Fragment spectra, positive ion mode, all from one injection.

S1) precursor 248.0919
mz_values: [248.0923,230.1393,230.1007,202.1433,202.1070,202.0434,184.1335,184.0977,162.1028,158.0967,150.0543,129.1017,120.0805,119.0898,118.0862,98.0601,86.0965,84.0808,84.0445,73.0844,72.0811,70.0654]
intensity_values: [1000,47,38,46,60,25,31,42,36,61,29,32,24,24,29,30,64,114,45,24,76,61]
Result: Tentative formulas, best first: C13H14NO4+ 0.54. Top candidate: [M+H]+ of C13H13NO4. Under C13H14NO4+: assigned ions: 158.0967 C11H12N+, 150.0543 C8H8NO2+, 120.0805 C8H10N+, 98.0601 C5H8NO+, 84.0808 C5H10N+, 84.0445 C4H6NO+, 70.0654 C4H8N+. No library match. Elutes at 29 s.

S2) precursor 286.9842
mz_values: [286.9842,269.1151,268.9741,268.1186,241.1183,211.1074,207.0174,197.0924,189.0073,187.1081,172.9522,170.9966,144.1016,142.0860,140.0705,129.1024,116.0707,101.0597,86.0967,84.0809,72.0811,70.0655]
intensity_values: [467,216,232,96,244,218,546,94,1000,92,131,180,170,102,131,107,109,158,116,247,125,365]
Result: Neutral losses: H2O to 268.9741, HPO3 to 207.0174, H3PO4 to 189.0073. Small ions: 86.0967 C5H12N+, 84.0809 C5H10N+, 72.0811 C4H10N+, 70.0655 C4H8N+. Often a marker: 84.0809 (lysine or pipecolate immonium), 70.0655 (proline immonium); isomers are possible. Formula: undetermined. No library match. Elutes at 28 s.

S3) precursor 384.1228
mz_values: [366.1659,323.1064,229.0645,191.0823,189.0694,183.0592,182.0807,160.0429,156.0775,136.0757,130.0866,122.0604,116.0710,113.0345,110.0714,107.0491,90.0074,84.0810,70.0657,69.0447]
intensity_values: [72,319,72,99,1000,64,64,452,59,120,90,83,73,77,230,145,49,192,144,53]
label: [null,"C15H19N2O4S+ (loss of CH3NO2)","C9H13N2O3S+ (loss of C7H9NO3)","C10H11N2O2+ (loss of C6H11NO4S)",null,"C8H11N2OS+","C9H12NO3+","C6H10NO2S+","C6H10N3O2+","C8H10NO+","C6H12NO2+","C7H8NO+","C5H10NO2+","C4H5N2O2+","C5H8N3+","C7H7O+",null,"C5H10N+","C4H8N+","C3H5N2+"]
Result: Tentatively amoxicilloic acid, CC1(C)SC(C(NC(=O)C(N)c2ccc(O)cc2)C(=O)O)NC1C(=O)O or a related isomer (C16H21N3O6S, [M+H]+). A better scan would help confirm this. Confidence 0.54. Elutes at 29 s.
Chance of each structure for C16H21N3O6S [M+H]+: 54% amoxicilloic acid, CC1(C)SC(C(NC(=O)C(N)c2ccc(O)cc2)C(=O)O)NC1C(=O)O; 46% none of these

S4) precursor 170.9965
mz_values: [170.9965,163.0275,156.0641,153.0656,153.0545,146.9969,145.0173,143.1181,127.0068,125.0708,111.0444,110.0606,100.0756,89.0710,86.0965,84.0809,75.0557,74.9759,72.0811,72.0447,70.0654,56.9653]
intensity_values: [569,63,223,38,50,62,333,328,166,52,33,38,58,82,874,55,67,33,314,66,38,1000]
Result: Neutral losses: CO2 to 127.0068. Formula: undetermined. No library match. Elutes at 29 s.

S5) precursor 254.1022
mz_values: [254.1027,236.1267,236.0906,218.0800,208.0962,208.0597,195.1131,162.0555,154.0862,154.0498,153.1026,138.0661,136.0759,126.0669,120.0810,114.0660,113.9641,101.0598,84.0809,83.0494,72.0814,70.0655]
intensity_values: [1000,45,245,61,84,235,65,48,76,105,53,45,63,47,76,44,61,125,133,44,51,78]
label: ["C12H16NO5+ precursor",null,null,null,"C11H14NO3+ (loss of CH2O2)","C10H10NO4+ (loss of C2H6O)",null,"C9H8NO2+ (loss of C3H8O3)","C8H12NO2+ (loss of C4H4O3)","C7H8NO3+ (loss of C5H8O2)",null,null,"C8H10NO+ (loss of C4H6O4)",null,"C8H10N+ (loss of C4H6O5)",null,null,"C5H9O2+ (loss of C7H7NO3)","C5H10N+ (loss of C7H6O5)","C5H7O+ (loss of C7H9NO4)","C4H10N+ (loss of C8H6O5)","C4H8N+ (loss of C8H8O5)"]
Result: Likely formula C12H15NO5 ([M+H]+, ion C12H16NO5+). Confidence 0.92. Elutes at 28 s.

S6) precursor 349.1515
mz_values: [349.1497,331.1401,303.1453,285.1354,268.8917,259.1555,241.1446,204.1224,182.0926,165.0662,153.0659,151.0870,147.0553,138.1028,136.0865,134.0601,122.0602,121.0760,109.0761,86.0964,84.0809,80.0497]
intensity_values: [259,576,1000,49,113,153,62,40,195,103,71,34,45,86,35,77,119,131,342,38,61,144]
label: ["C16H21N4O5+ precursor","C16H19N4O4+ (loss of H2O)","C15H19N4O3+ (loss of CH2O2)","C15H17N4O2+ (loss of CH2O2 + H2O)",null,"C14H19N4O+ (loss of C2H2O4)","C14H17N4+ (loss of C2H4O5)",null,"C8H12N3O2+ (loss of C8H9NO3)","C8H9N2O2+ (loss of C8H12N2O3)","C7H9N2O2+ (loss of C9H12N2O3)",null,"C8H7N2O+","C7H12N3+",null,"C8H8NO+","C7H8NO+","C7H9N2+","C6H9N2+",null,"C5H10N+","C5H6N+"]
Result: Tentative composition C16H21N4O5+. Confidence 0.54. Elutes at 28 s.

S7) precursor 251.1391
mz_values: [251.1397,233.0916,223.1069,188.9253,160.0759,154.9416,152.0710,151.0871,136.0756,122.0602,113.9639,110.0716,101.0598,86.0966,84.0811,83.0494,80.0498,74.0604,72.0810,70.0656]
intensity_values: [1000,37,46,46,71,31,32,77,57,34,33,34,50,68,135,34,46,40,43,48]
label: ["C13H19N2O3+ precursor",null,"C11H15N2O3+ (loss of C2H4)",null,"C10H10NO+ (loss of C3H9NO2)",null,"C8H10NO2+ (loss of C5H9NO)","C8H11N2O+ (loss of C5H8O2)","C8H10NO+ (loss of C5H9NO2)","C7H8NO+ (loss of C6H11NO2)",null,null,"C5H9O2+ (loss of C8H10N2O)","C5H12N+ (loss of C8H7NO3)","C5H10N+ (loss of C8H9NO3)","C5H7O+ (loss of C8H12N2O2)","C5H6N+ (loss of C8H13NO3)","C3H8NO+ (loss of C10H11NO2)","C4H10N+ (loss of C9H9NO3)","C4H8N+ (loss of C9H11NO3)"]
Result: Tentative composition C13H19N2O3+. Confidence 0.75. Elutes at 29 s.

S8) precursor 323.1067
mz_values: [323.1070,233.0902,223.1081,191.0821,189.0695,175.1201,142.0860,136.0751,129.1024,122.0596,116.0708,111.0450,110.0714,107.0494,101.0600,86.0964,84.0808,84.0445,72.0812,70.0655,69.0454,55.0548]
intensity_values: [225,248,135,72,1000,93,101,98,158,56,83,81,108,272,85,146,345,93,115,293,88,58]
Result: Small ions: 142.0860 C7H12NO2+, 129.1024 C6H13N2O+, 122.0596 C7H8NO+, 116.0708 C5H10NO2+, 110.0714 C5H8N3+, 107.0494 C7H7O+, 101.0600 C5H9O2+, 86.0964 C5H12N+, 84.0808 C5H10N+, 84.0445 C4H6NO+, 72.0812 C4H10N+, 70.0655 C4H8N+, 55.0548 C4H7+. Often a marker: 84.0808 (lysine or pipecolate immonium), 70.0655 (proline immonium); isomers are possible. Formula: undetermined. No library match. Elutes at 30 s.

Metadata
Sample origin: Homo sapiens
Mass spectrometer: Q Exactive
Time: 14 days before diet
Treatment: Rox diet
Clinical group: rheumatoid arthritis
Material: feces
Project: Pilot Data - Human Rheumatoid arthritis
